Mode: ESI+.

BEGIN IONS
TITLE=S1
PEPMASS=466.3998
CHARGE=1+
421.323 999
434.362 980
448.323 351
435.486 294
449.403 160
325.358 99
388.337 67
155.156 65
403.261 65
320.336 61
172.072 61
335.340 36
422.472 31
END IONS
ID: Ion formula probably C27H52N3O3+. A better scan would help confirm this. Retention 1016 s.

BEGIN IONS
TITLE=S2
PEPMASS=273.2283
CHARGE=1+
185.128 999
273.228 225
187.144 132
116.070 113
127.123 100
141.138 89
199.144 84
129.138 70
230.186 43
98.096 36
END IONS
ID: C13H29N4O2+; most likely C13H28N4O2 as [M+H]+. No structure assigned. Estimated probability 0.70. Retention 1023 s.
Peaks: m/z 273.228 C13H29N4O2+ precursor | m/z 230.186 C11H24N3O2+ (loss of C2H5N) | m/z 199.144 C10H19N2O2+ (loss of C3H10N2) | m/z 187.144 C9H19N2O2+ (loss of C4H10N2) | m/z 185.128 C9H17N2O2+ (loss of C4H12N2) | m/z 141.138 C8H17N2+ | m/z 129.138 C7H17N2+ | m/z 127.123 C7H15N2+ | m/z 116.070 C5H10NO2+

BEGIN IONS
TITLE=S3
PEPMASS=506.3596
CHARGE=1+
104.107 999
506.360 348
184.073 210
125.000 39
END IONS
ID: Probably LPC O-18:2, C26H52NO6P, as [M+H]+. Estimated probability 0.77. Retention 1040 s.
Peaks: m/z 506.360 C26H53NO6P+ precursor | m/z 184.073 C5H15NO4P+ | m/z 104.107 C5H14NO+

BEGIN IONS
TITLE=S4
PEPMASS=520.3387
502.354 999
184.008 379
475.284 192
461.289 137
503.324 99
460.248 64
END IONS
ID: Ion formula C26H51NO7P+; adduct and structure open. A better scan would help confirm this. Much of the strong signal is not assigned to this ion. Retention 1042 s.

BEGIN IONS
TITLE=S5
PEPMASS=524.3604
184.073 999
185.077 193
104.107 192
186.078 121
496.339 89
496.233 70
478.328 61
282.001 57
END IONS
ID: Ion formula probably C26H53NO7P+. What was isolated is the M+2 isotope of that ion. Estimated probability 0.72. Retention 1062 s.

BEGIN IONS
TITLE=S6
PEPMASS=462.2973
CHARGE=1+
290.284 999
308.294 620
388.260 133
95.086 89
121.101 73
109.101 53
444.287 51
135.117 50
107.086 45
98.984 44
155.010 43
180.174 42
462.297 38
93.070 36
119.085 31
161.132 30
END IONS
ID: Probably LPE O-18:3, C23H44NO6P, as [M+H]+. Estimated probability 0.81. Retention 1073 s.
Peaks: m/z 462.297 C23H45NO6P+ precursor | m/z 444.287 C23H43NO5P+ (loss of H2O) | m/z 388.260 C20H39NO4P+ (loss of C3H6O2) | m/z 308.294 C20H38NO+ | m/z 290.284 C20H36N+ | m/z 180.174 C12H22N+ | m/z 155.010 C3H8O5P+ | m/z 135.117 C10H15+ | m/z 121.101 C9H13+ | m/z 109.101 C8H13+ | m/z 107.086 C8H11+ | m/z 98.984 H4O4P+ | m/z 95.086 C7H11+

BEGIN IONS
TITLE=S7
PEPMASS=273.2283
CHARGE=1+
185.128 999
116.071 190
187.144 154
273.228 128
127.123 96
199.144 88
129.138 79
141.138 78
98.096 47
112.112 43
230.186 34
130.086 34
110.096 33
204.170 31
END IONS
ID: C13H29N4O2+; most likely C13H28N4O2 as [M+H]+. No structure assigned. Estimated probability 0.70. Retention 1089 s.
Peaks: m/z 273.228 C13H29N4O2+ precursor | m/z 199.144 C10H19N2O2+ (loss of C3H10N2) | m/z 187.144 C9H19N2O2+ (loss of C4H10N2) | m/z 185.128 C9H17N2O2+ (loss of C4H12N2) | m/z 141.138 C8H17N2+ | m/z 129.138 C7H17N2+ | m/z 127.123 C7H15N2+ | m/z 116.071 C5H10NO2+ | m/z 112.112 C7H14N+ | m/z 98.096 C6H12N+

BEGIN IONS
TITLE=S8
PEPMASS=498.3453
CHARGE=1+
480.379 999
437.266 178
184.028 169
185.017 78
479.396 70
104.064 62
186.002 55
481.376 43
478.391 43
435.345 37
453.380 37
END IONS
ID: Ion formula probably C24H51NO7P+. What was isolated is the M+2 isotope of that ion. Retention 1112 s.

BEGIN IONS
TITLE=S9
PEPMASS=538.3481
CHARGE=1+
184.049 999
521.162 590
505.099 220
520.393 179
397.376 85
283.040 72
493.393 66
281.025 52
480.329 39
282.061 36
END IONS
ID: Ion formula probably C26H53NO8P+. Estimated probability 0.56. Retention 1116 s.

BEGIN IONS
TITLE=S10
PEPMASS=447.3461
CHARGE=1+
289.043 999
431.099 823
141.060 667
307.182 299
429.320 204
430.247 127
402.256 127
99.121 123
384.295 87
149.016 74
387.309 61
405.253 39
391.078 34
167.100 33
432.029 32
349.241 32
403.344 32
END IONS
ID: Ion formula probably C28H47O4+. A better scan would help confirm this. Much of the strong signal is not assigned to this ion. Retention 1121 s.

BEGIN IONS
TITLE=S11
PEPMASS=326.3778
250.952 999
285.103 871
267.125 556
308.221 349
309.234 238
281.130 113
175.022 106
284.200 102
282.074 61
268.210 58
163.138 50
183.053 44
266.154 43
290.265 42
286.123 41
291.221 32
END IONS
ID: Ion formula probably C22H48N+. Much of the strong signal is not assigned to this ion. Retention 1139 s.

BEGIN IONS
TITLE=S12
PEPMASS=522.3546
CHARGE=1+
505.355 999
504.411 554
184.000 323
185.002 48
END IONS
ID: Ion formula C26H53NO7P+; adduct and structure open. A better scan would help confirm this. Retention 1167 s.

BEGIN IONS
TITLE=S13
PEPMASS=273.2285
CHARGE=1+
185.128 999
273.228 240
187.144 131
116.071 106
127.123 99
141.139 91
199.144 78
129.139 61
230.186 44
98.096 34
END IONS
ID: C13H29N4O2+; most likely C13H28N4O2 as [M+H]+. No structure assigned. Estimated probability 0.70. Retention 1178 s.
Peaks: m/z 273.228 C13H29N4O2+ precursor | m/z 230.186 C11H24N3O2+ (loss of C2H5N) | m/z 199.144 C10H19N2O2+ (loss of C3H10N2) | m/z 187.144 C9H19N2O2+ (loss of C4H10N2) | m/z 185.128 C9H17N2O2+ (loss of C4H12N2) | m/z 141.139 C8H17N2+ | m/z 129.139 C7H17N2+ | m/z 127.123 C7H15N2+ | m/z 116.071 C5H10NO2+

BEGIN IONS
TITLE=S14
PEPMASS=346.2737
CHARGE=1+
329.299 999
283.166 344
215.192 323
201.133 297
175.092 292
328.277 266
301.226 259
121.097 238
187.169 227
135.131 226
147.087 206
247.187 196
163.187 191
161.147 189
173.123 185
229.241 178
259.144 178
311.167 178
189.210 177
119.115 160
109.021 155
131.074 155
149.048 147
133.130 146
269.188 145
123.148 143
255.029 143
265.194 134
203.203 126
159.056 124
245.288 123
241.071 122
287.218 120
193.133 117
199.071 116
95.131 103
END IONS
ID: Ion formula probably C22H36NO2+. Much of the strong signal is not assigned to this ion. Retention 1190 s.

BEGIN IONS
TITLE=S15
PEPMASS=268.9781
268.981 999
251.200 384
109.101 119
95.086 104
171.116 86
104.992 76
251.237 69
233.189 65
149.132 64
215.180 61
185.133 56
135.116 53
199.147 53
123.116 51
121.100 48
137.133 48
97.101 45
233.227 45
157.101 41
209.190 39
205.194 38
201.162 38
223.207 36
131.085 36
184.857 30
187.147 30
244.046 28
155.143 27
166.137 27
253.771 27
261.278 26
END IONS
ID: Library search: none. No formula scored well. Retention 1191 s.

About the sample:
Organism: Mus musculus
Mass spectrometer: LTQ Orbitrap Velos Pro
Material: lung
Time: 7 days
Method: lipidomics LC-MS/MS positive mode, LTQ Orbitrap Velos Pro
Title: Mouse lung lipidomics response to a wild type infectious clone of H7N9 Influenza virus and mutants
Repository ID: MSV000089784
